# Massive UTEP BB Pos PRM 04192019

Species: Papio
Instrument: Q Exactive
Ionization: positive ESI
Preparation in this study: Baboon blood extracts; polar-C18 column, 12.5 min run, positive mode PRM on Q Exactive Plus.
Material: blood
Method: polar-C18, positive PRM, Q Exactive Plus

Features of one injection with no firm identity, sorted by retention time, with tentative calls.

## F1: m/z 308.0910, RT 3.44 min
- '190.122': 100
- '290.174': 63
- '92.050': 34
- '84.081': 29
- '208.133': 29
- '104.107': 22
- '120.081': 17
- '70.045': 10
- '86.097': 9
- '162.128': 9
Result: Tentative composition C17H11N5Na+. This scan alone may not settle the call.

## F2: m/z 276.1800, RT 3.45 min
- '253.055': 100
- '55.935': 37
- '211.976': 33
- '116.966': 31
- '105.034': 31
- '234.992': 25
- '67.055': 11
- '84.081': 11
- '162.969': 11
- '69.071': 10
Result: Composition C13H26NO5+; not identified further. This scan alone may not settle the call. Much of the strong signal is not assigned to this ion.

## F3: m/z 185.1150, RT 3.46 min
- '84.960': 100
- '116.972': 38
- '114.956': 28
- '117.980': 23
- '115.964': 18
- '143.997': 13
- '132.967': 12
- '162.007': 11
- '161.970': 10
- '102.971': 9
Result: Reads as inorganic or metal-containing ion. This scan alone may not settle the call.
